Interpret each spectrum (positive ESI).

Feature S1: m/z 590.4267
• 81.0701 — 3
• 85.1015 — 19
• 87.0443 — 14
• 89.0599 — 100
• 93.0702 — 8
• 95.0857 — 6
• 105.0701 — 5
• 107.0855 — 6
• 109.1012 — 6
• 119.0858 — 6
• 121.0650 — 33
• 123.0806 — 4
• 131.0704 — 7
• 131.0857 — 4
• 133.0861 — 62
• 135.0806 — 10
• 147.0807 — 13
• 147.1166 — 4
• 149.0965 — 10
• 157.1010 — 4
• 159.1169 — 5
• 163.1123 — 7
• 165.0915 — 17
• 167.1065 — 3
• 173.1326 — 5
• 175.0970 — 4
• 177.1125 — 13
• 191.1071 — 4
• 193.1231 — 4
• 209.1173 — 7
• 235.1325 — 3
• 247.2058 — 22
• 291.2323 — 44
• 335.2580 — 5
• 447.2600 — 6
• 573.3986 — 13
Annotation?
Assigned ions: 291.2323 C19H31O2+, 247.2058 C17H27O+, 121.0650 C8H9O+, 85.1015 C6H13+. [M+NH4]+ of C31H56O9; a weak lead is CCCCCCCCCc1ccc(OCCOCCOCCOCCOCCOCCOCCOCCO)cc1 or something close to it. Class: Phenol ethers. Observed at 10.6 min.
Possible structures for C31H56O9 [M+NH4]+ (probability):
- CCCCCCCCCc1ccc(OCCOCCOCCOCCOCCOCCOCCOCCO)cc1 30%
- CCCCCCC(C)(C)c1ccc(OCCOCCOCCOCCOCCOCCOCCOCCO)cc1 20%
- something else 50%

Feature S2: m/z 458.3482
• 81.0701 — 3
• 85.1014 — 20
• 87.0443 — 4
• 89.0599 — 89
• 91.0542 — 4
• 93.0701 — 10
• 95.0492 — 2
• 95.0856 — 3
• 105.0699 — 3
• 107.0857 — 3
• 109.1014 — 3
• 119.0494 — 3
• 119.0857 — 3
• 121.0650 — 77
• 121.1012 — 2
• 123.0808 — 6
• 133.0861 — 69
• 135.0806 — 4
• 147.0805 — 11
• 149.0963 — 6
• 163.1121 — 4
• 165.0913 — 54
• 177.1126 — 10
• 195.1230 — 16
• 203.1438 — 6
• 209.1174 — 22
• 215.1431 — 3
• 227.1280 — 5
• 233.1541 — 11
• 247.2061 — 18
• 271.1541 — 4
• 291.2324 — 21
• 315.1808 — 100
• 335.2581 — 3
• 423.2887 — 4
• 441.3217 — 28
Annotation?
Losses from the precursor: NH3 to 441.3217. Assigned ions: 315.1808 C16H27O6+, 121.0650 C8H9O+. [M+NH4]+ of C25H44O6; a weak lead is CCCCCCCCCc1ccc(OCCOCCOCCOCCOCCO)cc1 or something close to it. Class: Benzene and substituted derivatives. Observed at 10.6 min.
Possible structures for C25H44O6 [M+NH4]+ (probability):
- CCCCCCC(C)(C)c1ccc(OCCOCCOCCOCCOCCO)cc1 28%
- CCCCCCCCCc1ccc(OCCOCCOCCOCCOCCO)cc1 14%
- something else 58%

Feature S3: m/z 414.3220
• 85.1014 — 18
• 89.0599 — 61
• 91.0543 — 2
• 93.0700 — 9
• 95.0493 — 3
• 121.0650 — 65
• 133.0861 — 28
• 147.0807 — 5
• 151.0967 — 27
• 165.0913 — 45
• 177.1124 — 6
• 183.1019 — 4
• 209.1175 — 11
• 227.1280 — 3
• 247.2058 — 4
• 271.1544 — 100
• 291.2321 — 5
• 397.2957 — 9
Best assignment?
Fragments: 271.1544 C14H23O5+, 121.0650 C8H9O+. C23H44NO5+; most likely C23H40O5 as [M+NH4]+. No structure assigned. Observed at 10.6 min.
Possible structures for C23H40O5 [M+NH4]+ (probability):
- CCCCCCC(C)(C)c1ccc(OCCOCCOCCOCCO)cc1 30%
- something else 70%

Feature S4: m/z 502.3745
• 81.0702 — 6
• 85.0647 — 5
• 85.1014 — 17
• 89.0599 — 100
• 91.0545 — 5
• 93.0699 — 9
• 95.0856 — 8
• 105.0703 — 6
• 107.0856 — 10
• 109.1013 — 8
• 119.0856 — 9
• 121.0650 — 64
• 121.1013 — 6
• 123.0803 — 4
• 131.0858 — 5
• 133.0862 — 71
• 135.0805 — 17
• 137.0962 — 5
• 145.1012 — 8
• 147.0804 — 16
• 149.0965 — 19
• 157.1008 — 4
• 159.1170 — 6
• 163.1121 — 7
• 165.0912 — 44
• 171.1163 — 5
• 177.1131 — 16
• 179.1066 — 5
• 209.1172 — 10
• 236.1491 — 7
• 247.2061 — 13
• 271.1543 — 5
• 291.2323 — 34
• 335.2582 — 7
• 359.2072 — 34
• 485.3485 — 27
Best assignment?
Losses from the precursor: NH3 to 485.3485. Peaks explained: 165.0912 C10H13O2+, 121.0650 C8H9O+. [M+NH4]+ of C27H48O7; a weak lead is CCCCCCCCCc1ccc(OCCOCCOCCOCCOCCOCCO)cc1 or something close to it. Class: Benzene and substituted derivatives. Observed at 10.6 min.
Possible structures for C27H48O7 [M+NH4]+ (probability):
- CCCCCCC(C)(C)c1ccc(OCCOCCOCCOCCOCCOCCO)cc1 21%
- CCCCCCCCCc1ccc(OCCOCCOCCOCCOCCOCCO)cc1 14%
- something else 65%

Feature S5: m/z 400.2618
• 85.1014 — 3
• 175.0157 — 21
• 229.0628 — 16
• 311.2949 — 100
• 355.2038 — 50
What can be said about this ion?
Losses from the precursor: C2H7N to 355.2038. Tentative formulas, best first: C21H39NO4P+ (100% of fragment height). The first would be C21H38NO4P as [M+H]+. Under C21H39NO4P+: assigned ions: 355.2038 C19H32O4P+, 229.0628 C10H14O4P+, 175.0157 C6H8O4P+. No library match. Observed at 10.7 min.

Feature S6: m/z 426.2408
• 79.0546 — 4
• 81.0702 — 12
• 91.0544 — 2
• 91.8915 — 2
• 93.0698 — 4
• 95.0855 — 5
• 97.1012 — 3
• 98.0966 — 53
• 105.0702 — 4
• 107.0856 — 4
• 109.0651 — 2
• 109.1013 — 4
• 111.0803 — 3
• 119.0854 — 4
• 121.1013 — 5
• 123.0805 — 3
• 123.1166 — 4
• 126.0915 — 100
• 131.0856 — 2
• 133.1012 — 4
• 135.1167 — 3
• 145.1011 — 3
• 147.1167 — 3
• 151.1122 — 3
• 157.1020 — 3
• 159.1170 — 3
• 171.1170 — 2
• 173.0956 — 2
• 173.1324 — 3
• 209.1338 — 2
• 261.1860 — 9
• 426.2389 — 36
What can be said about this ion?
Tentative formulas, best first: C22H37NO5P+ (100% of fragment height). Under C22H37NO5P+: assigned ions: 261.1860 C17H25O2+, 126.0915 C7H12NO+, 98.0966 C6H12N+, 81.0702 C6H9+. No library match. Observed at 10.7 min.

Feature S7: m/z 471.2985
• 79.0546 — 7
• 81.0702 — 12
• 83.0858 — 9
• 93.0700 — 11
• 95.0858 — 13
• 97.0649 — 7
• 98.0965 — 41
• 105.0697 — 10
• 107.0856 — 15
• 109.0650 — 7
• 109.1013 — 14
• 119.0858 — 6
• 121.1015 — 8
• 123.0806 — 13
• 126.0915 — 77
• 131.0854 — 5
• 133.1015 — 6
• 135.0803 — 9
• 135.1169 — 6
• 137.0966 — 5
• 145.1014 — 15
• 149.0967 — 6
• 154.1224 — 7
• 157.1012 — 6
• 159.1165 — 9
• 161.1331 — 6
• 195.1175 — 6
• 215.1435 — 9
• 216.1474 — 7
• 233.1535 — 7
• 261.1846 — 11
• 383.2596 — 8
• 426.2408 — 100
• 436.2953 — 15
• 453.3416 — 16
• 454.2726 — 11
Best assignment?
Losses from the precursor: NH3 to 454.2726, C2H7N to 426.2408. By mass alone: 145.1014 C11H13+, 126.0915 C7H12NO+, 123.0806 C8H11O+, 109.1013 C8H13+, 107.0856 C8H11+, 98.0965 C6H12N+, 95.0858 C7H11+, 81.0702 C6H9+. Tentative formulas, best first: C29H40N2NaO2+ (87% of fragment height). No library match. Observed at 10.7 min.

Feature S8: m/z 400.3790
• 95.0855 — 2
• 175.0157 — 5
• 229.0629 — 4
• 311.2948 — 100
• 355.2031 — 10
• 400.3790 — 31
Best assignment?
C24H50NO3+; most likely C24H50NO3 as [M]+. No structure assigned. Observed at 10.7 min.
Possible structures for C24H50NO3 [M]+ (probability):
- 2-hydroxyethyl-dimethyl-(2-octadecanoyloxyethyl)azanium, CCCCCCCCCCCCCCCCCC(=O)OCC[N+](C)(C)CCO 49%
- something else 51%

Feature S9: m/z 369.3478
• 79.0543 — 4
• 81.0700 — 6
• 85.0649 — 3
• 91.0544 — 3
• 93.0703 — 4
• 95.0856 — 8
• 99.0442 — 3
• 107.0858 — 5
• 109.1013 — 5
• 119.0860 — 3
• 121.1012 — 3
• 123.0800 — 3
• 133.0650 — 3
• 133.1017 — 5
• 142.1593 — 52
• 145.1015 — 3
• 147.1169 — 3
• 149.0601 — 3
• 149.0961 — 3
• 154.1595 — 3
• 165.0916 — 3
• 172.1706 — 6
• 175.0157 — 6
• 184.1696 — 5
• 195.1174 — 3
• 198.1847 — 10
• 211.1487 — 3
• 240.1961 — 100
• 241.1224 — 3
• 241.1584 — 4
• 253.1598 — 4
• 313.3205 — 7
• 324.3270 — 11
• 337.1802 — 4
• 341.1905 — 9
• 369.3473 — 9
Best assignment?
Losses from the precursor: CH3NO to 324.3270. Fragments: 324.3270 C21H42NO+, 240.1961 C14H26NO2+, 142.1593 C9H20N+. C22H45N2O2+; most likely C22H44N2O2 as [M+H]+. No structure assigned. Observed at 10.7 min.

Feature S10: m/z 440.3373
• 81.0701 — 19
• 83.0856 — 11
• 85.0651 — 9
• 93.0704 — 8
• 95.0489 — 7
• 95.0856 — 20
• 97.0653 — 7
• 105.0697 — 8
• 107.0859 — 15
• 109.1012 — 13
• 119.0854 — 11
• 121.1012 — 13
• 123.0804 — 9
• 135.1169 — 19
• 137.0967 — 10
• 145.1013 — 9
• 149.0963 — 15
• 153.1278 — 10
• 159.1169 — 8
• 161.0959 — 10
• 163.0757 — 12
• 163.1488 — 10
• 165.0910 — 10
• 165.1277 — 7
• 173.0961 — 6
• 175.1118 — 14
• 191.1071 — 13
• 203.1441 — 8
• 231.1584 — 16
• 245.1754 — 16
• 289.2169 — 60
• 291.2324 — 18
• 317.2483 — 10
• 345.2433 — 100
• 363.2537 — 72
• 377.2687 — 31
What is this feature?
Main product ions: 377.2687 C23H37O4+, 363.2537 C22H35O4+, 345.2433 C22H33O3+, 135.1169 C10H15+, 95.0856 C7H11+, 81.0701 C6H9+. C25H46NO5+; most likely C25H42O5 as [M+NH4]+. No structure assigned. Observed at 10.7 min.

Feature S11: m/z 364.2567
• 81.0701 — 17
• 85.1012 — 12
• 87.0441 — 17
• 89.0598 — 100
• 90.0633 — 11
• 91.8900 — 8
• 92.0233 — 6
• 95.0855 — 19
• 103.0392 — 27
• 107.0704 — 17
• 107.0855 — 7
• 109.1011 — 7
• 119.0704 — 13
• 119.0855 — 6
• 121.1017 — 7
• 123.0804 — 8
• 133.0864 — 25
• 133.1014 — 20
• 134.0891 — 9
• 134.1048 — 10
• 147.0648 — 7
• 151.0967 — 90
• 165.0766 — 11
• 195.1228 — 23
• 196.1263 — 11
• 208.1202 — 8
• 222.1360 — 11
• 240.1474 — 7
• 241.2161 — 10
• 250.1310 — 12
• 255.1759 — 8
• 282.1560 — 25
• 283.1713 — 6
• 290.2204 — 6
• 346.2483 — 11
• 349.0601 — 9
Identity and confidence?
Best ion formula, uncertain: C22H35O4+. What was isolated is the M+1 isotope of that ion. Observed at 10.7 min.

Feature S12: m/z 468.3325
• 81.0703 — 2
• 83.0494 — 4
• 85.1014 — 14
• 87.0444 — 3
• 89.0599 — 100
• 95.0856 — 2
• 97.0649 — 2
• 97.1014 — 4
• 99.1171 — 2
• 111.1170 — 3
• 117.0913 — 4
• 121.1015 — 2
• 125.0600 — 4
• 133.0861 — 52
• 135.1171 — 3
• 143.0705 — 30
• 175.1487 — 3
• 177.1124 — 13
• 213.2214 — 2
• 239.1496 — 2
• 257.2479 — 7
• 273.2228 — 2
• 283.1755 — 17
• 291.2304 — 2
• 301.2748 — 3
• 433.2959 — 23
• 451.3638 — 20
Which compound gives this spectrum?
Losses from the precursor: H2O + NH3 to 433.2959. Main product ions: 433.2959 C26H41O5+, 257.2479 C16H33O2+, 143.0705 C7H11O3+, 85.1014 C6H13+. Best ion formula, uncertain: C26H46NO6+. Observed at 10.7 min.

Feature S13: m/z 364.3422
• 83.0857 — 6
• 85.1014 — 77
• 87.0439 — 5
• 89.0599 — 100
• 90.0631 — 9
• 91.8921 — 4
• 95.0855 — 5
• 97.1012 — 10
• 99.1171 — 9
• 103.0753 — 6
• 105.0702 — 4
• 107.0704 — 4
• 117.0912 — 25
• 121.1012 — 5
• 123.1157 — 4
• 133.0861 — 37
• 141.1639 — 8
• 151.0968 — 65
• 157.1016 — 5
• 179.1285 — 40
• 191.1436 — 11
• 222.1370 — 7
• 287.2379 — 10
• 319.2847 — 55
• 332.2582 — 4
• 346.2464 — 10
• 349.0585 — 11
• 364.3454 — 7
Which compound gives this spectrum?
Losses from the precursor: C2H7N to 319.2847. Fragments: 319.2847 C18H39O4+, 179.1285 C8H19O4+, 151.0968 C6H15O4+, 117.0912 C6H13O2+, 97.1012 C7H13+, 85.1014 C6H13+. C20H46NO4+; most likely C20H42O4 as [M+NH4]+. No structure assigned. Class: Organooxygen compounds. Observed at 10.8 min.
Possible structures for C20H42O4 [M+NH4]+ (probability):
- 2-[2-(2-tetradecoxyethoxy)ethoxy]ethanol, CCCCCCCCCCCCCCOCCOCCOCCO 45%
- something else 55%

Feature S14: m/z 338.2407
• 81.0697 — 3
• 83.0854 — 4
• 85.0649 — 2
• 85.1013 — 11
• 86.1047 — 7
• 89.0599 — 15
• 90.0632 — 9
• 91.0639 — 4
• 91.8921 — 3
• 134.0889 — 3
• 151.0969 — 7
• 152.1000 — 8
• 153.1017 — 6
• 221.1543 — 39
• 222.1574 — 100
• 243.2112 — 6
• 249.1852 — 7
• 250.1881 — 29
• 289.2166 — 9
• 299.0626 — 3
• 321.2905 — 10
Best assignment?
Best ion formula, uncertain: C20H33O4+. What was isolated is the M+1 isotope of that ion. Observed at 10.8 min.

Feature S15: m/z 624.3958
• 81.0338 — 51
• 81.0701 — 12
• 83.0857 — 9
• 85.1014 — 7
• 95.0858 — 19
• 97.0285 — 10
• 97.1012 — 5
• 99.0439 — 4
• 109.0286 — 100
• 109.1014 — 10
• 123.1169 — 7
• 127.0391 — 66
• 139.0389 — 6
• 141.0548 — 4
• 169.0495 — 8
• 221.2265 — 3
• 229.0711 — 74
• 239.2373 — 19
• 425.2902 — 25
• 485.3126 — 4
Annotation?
Fragment formulas: 229.0711 C10H13O6+, 127.0391 C6H7O3+, 109.0286 C6H5O2+, 81.0338 C5H5O+. [M+NH4]+ of C30H54O12; a weak lead is CCCCCCCCCCCCCCCC(=O)OC1C(O)C(COC(C)=O)OC(OCC(O)C(O)CO)C1OC(C)=O or something close to it. Class: Saccharolipids. Observed at 10.8 min.
Possible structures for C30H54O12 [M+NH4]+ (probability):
- CCCCCCCCCCCCCCCC(=O)OC1C(O)C(COC(C)=O)OC(OCC(O)C(O)CO)C1OC(C)=O 9%
- CCCCCCCCCCCCCCCC(=O)OC1C(OC(C)=O)C(CO)OC(OCC(O)C(O)CO)C1OC(C)=O (in silico) 3%
- something else 88%

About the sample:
Source given for the study: Ocean Environmental Samples
Mass spectrometer: Q Exactive
Sample: method: Q Exactive LC-MS
Study: 220420 PlumesBlooms EnvMetabOrbi
Repository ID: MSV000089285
